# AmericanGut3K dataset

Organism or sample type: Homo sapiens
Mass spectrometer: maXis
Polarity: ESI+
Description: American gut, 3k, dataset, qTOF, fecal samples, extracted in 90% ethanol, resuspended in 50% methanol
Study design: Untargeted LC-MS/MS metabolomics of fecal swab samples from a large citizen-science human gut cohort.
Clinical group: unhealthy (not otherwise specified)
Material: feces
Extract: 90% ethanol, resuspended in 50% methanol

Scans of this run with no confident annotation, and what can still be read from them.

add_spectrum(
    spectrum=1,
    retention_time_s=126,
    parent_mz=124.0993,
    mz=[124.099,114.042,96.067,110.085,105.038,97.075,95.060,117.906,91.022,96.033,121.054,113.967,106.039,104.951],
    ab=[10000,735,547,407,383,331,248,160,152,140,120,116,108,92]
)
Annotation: Precursor loses C2H4 to 96.067. Fragments with one fitting formula: 97.075 C5H9N2+, 95.060 C5H7N2+.

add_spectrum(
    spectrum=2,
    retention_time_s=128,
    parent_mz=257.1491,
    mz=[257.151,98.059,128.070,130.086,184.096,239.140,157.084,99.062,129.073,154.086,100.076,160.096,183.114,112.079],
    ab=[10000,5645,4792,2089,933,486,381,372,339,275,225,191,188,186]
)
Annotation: Fragments with one fitting formula: 130.086 C6H12NO2+, 128.070 C6H10NO2+.

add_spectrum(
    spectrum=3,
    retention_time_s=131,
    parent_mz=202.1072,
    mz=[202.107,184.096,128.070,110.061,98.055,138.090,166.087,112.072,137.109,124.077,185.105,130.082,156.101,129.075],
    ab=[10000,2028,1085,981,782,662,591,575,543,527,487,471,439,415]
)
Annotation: Ion formula C9H16NO4+; adduct and structure open.

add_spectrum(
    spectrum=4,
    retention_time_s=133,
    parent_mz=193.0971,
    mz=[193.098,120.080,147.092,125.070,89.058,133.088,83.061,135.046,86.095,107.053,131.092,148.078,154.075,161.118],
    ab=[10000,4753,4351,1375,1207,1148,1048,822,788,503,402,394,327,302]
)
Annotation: Likely formula C10H12N2O2 ([M+H]+, ion C10H13N2O2+).
Annotated peaks: 83.061 = C4H7N2+ (C6H6O2 lost) | 120.080 = C8H10N+ (C2H3NO2 lost) | 125.070 = C6H9N2O+ (C4H4O lost) | 147.092 = C9H11N2+ (CH2O2 lost) | 193.098 = C10H13N2O2+ precursor

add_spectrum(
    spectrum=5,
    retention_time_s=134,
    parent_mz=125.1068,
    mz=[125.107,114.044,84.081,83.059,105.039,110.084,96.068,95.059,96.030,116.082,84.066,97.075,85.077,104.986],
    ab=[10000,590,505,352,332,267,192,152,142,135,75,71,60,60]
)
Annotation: Ion formula probably C7H13N2+. Possibly formed in the source.
Annotated peaks: 83.059 = C4H7N2+ (C3H6 lost) | 84.081 = C5H10N+ (C2H3N lost) | 95.059 = C5H7N2+ (C2H6 lost) | 97.075 = C5H9N2+ (C2H4 lost) | 125.107 = C7H13N2+ precursor

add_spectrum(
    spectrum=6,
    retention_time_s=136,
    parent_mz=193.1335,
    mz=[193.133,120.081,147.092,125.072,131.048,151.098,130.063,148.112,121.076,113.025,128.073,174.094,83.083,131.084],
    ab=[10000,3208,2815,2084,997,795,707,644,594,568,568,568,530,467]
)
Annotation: Likely formula C11H16N2O ([M+H]+, ion C11H17N2O+).

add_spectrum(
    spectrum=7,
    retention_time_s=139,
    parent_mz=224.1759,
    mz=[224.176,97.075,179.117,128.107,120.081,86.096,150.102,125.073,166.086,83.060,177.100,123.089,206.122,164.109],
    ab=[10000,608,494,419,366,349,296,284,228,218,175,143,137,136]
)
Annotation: Ion formula probably C12H22N3O+. Another ion of the same compound would help confirm this.
Annotated peaks: 83.060 = C4H7N2+ (C8H15NO lost) | 86.096 = C5H12N+ (C7H10N2O lost) | 97.075 = C5H9N2+ (C7H13NO lost) | 120.081 = C8H10N+ (C4H12N2O lost) | 128.107 = C7H14NO+ (C5H8N2 lost) | 150.102 = C8H12N3+ (C4H10O lost) | 179.117 = C10H15N2O+ (C2H7N lost) | 224.176 = C12H22N3O+ precursor

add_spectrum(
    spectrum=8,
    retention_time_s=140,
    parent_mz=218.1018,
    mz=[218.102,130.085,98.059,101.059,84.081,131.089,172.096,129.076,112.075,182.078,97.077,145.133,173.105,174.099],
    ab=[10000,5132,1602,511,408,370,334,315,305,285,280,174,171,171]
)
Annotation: Ion formula probably C9H16NO5+. Likely class: Carboxylic acids and derivatives.
Annotated peaks: 84.081 = C5H10N+ (C4H6O5 lost) | 98.059 = C5H8NO+ (C4H8O4 lost) | 101.059 = C5H9O2+ (C4H7NO3 lost) | 112.075 = C6H10NO+ (C3H6O4 lost) | 130.085 = C6H12NO2+ (C3H4O3 lost) | 172.096 = C8H14NO3+ (CH2O2 lost) | 218.102 = C9H16NO5+ precursor

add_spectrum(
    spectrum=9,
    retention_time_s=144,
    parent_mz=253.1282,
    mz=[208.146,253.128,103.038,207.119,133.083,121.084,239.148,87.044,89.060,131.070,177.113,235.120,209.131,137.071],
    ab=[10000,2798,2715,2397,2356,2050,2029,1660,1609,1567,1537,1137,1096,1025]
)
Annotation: Ion formula probably C10H21O7+. Much of the strong signal is not assigned to this ion.

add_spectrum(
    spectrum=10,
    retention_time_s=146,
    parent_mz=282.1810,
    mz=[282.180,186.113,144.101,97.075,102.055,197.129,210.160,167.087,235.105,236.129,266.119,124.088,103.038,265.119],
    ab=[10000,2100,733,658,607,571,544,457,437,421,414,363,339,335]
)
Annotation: Ion formula probably C14H24N3O3+. Another ion of the same compound would help confirm this.
Annotated peaks: 97.075 = C5H9N2+ (C9H15NO3 lost) | 102.055 = C4H8NO2+ (C10H16N2O lost) | 103.038 = C4H7O3+ (C10H17N3 lost) | 144.101 = C7H14NO2+ (C7H10N2O lost) | 186.113 = C9H16NO3+ (C5H8N2 lost) | 197.129 = C10H17N2O2+ (C4H7NO lost) | 210.160 = C11H20N3O+ (C3H4O2 lost) | 282.180 = C14H24N3O3+ precursor

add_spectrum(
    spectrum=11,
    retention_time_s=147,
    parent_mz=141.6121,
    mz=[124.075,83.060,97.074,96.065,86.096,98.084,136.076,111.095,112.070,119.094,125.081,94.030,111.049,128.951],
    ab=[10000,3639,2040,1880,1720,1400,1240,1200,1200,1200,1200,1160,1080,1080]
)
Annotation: Unassigned.

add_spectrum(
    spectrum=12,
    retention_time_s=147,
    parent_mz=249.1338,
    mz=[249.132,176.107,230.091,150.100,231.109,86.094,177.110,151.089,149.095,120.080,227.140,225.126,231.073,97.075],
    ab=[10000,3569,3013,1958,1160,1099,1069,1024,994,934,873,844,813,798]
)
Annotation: Fragments with one fitting formula: 120.080 C8H10N+, 97.075 C5H9N2+.

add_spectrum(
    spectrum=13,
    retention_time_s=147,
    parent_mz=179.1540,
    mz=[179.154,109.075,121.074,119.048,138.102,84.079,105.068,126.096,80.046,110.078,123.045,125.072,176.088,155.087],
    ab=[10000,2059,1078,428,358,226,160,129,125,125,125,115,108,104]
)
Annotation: Likely formula C11H18N2 ([M+H]+, ion C11H19N2+).

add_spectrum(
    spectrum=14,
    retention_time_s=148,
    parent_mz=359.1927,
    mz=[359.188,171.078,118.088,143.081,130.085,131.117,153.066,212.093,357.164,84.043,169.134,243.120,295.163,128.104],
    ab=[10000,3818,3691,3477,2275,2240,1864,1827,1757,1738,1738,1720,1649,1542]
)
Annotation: Fragments with one fitting formula: 143.081 C6H11N2O2+.

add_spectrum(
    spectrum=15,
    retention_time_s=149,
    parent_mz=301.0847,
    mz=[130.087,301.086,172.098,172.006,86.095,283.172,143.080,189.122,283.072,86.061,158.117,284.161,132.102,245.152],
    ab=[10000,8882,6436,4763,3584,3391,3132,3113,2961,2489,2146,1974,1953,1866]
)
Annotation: Ion formula probably C12H17N2O5S+. This scan alone may not settle the call.

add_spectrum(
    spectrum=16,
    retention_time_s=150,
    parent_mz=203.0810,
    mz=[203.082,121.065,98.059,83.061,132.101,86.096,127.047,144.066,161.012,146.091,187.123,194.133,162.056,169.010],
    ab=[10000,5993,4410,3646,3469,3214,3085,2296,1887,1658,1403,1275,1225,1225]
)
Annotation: Candidate ion formulas, none certain: C11H11N2O2+ (score 0.68, explains 31%). Under C11H11N2O2+: assigned ions: 121.065 C8H9O+, 98.059 C5H8NO+, 83.061 C4H7N2+.

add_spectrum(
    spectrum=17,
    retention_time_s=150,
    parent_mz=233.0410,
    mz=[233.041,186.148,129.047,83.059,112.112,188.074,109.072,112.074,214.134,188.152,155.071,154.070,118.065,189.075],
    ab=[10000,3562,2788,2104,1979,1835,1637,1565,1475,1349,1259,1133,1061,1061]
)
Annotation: Not annotated.

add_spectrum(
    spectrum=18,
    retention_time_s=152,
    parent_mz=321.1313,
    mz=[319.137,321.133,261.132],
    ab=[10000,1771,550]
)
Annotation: Ion formula probably C15H22NaO6+. Another ion of the same compound would help confirm this. Much of the strong signal is not assigned to this ion.

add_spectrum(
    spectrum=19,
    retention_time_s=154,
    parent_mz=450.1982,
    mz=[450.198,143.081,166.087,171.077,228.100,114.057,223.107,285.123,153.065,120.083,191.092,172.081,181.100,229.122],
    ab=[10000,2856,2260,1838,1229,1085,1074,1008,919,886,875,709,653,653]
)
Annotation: Ion formula probably C20H28N5O7+.
Annotated peaks: 143.081 = C6H11N2O2+ | 153.065 = C7H9N2O2+ | 166.087 = C9H12NO2+ | 171.077 = C7H11N2O3+ | 181.100 = C14H13+ | 223.107 = C11H15N2O3+ | 228.100 = C14H14NO2+ | 229.122 = C15H17O2+ | 285.123 = C16H17N2O3+ (C4H11N3O4 lost) | 450.198 = C20H28N5O7+ precursor

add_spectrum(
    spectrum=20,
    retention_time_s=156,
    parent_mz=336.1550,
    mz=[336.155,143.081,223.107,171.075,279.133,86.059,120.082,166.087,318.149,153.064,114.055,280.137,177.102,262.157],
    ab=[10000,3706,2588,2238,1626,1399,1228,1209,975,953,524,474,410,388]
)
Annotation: Likely formula C16H21N3O5 ([M+H]+, ion C16H22N3O5+). This scan alone may not settle the call.
Annotated peaks: 114.055 = C5H8NO2+ | 143.081 = C6H11N2O2+ (C10H11NO3 lost) | 153.064 = C7H9N2O2+ (C9H13NO3 lost) | 171.075 = C7H11N2O3+ (C9H11NO2 lost) | 177.102 = C10H13N2O+ (C6H9NO4 lost) | 223.107 = C11H15N2O3+ (C5H7NO2 lost) | 279.133 = C14H19N2O4+ (C2H3NO lost) | 336.155 = C16H22N3O5+ precursor

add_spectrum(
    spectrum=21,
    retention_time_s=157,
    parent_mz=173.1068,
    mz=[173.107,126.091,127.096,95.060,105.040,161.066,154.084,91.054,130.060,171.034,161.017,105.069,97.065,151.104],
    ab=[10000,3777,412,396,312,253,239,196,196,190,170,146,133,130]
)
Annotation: Precursor loses C6H6 to 95.060. Fragments with one fitting formula: 95.060 C5H7N2+, 91.054 C7H7+.

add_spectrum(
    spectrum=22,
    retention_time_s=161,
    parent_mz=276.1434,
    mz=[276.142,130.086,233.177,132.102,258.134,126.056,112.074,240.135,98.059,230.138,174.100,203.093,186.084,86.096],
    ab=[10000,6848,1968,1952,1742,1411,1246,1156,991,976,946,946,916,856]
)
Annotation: Ion formula probably C12H22NO6+. Possibly formed in the source.

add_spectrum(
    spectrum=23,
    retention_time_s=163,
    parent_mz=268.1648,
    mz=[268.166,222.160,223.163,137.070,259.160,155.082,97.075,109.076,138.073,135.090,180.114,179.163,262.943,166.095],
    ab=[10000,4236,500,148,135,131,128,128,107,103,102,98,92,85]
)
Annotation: Likely formula C13H21N3O3 ([M+H]+, ion C13H22N3O3+). Likely class: Carboxylic acids and derivatives.
Annotated peaks: 222.160 = C12H20N3O+ (CH2O2 lost) | 268.166 = C13H22N3O3+ precursor

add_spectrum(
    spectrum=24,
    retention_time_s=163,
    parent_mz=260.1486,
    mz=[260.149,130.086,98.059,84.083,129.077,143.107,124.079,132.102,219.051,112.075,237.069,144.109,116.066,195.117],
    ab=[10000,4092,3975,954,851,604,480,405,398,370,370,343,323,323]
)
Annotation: Ion formula probably C12H22NO5+. Likely class: Carboxylic acids and derivatives.
Annotated peaks: 98.059 = C5H8NO+ (C7H14O4 lost) | 112.075 = C6H10NO+ (C6H12O4 lost) | 130.086 = C6H12NO2+ (C6H10O3 lost) | 132.102 = C6H14NO2+ (C6H8O3 lost) | 143.107 = C8H15O2+ (C4H7NO3 lost) | 260.149 = C12H22NO5+ precursor

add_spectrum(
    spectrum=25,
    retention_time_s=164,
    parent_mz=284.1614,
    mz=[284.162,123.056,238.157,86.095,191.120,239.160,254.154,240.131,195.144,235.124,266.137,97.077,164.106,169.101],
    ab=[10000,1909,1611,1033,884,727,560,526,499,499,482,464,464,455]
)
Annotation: Fragments with one fitting formula: 123.056 C6H7N2O+, 86.095 C5H12N+.

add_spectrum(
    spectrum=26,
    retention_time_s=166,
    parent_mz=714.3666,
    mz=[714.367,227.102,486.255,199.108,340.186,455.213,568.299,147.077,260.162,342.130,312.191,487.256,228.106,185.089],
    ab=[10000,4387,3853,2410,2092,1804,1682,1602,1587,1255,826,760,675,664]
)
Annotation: Likely formula C31H51N7O12 ([M+H]+, ion C31H52N7O12+).
Annotated peaks: 147.077 = C5H11N2O3+ | 227.102 = C10H15N2O4+ | 312.191 = C15H26N3O4+ | 342.130 = C15H16N7O3+ | 455.213 = C20H31N4O8+ | 714.367 = C31H52N7O12+ precursor

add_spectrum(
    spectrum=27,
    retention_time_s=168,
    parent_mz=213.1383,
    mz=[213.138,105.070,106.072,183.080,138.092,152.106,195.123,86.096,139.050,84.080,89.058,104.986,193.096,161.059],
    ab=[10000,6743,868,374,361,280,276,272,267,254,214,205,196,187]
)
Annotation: Ion formula probably C14H17N2+. This spectrum alone may not be enough to confirm it.
Possible structures for C14H17N2 [M]+ (probability): 0.12 3-methyl-1-[(3-methylphenyl)methyl]pyridin-1-ium-2-amine, Cc1cccc(C[n+]2cccc(C)c2N)c1 | 0.12 4-methyl-1-[(3-methylphenyl)methyl]pyridin-1-ium-2-amine, Cc1cccc(C[n+]2ccc(C)cc2N)c1 | 0.09 5-methyl-1-[(3-methylphenyl)methyl]pyridin-1-ium-2-amine, Cc1cccc(C[n+]2cc(C)ccc2N)c1 | 0.67 none of these
Annotated peaks: 86.096 = C5H12N+ (C9H5N lost) | 105.070 = C8H9+ (C6H8N2 lost) | 213.138 = C14H17N2+ precursor

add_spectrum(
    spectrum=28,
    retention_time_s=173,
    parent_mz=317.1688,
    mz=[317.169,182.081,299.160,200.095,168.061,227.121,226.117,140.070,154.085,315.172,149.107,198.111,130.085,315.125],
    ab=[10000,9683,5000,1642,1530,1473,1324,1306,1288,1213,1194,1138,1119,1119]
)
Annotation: Fragments with one fitting formula: 149.107 C9H13N2+, 140.070 C7H10NO2+.

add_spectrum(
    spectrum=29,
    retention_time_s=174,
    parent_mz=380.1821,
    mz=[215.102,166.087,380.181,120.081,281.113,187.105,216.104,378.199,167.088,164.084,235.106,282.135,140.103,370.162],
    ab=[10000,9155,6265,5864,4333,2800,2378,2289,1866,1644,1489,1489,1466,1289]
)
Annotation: Likely formula C18H25N3O6 ([M+H]+, ion C18H26N3O6+).
Possible structures for C18H25N3O6 [M+H]+ (probability): 0.14 Val-Asp-Phe, CC(C)C(N)C(=O)NC(CC(=O)O)C(=O)NC(Cc1ccccc1)C(=O)O | 0.14 Asp-Val-Phe, CC(C)C(NC(=O)C(N)CC(=O)O)C(=O)NC(Cc1ccccc1)C(=O)O | 0.72 none of these
Annotated peaks: 120.081 = C8H10N+ | 164.084 = C10H12O2+• | 215.102 = C9H15N2O4+ (C9H11NO2 lost) | 281.113 = C13H17N2O5+ (C5H9NO lost) | 282.135 = C17H18N2O2+• | 380.181 = C18H26N3O6+ precursor
